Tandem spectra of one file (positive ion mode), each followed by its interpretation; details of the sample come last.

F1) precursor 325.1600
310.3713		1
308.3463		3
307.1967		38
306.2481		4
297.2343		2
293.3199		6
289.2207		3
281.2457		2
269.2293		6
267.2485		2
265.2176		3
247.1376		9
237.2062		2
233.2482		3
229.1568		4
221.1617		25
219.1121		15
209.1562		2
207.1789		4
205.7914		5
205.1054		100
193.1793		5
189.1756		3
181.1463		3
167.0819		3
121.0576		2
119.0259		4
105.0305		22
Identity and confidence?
Composition C24H21O+; not identified further. This scan alone may not settle the call. Much of the strong signal is not assigned to this ion. Elutes at 11.2 min.

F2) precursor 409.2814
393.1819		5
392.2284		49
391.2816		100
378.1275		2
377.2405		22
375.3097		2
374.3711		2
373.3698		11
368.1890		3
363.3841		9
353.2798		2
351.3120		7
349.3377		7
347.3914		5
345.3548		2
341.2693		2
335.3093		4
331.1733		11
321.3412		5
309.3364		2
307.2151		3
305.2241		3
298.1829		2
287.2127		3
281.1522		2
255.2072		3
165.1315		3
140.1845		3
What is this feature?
Ion formula probably C21H37N4O4+. This scan alone may not settle the call. Elutes at 11.1 min.

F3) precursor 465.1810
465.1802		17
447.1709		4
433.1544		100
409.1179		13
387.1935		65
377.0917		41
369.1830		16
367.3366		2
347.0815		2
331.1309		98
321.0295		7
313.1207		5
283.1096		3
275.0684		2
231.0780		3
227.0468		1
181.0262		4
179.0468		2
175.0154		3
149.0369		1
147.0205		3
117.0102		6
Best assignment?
Losses from the precursor: CH4O to 433.1544, C4H8 to 409.1179. Tentative formulas, best first: C20H35O8P2+ (score 0.48, explains 98%). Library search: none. Elutes at 11.1 min.

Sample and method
Source: Homo sapiens
Acquired on: LTQ Orbitrap Velos
Study design: Lipidomics of primary human airway epithelial cells infected with recombinant icMERS-CoV or mock-treated, sampled over a 0 to 48 h time course. The design compares infected with time-matched mock cells to define the host lipid response.
Sample: method: lipidomics, positive mode, LC-MS/MS, LTQ Orbitrap Velos; time: 12 h; extract: MPLEx chloroform/methanol, lipid phase; material: primary human airway epithelial cells; treatment: icMERS-CoV infection
Study: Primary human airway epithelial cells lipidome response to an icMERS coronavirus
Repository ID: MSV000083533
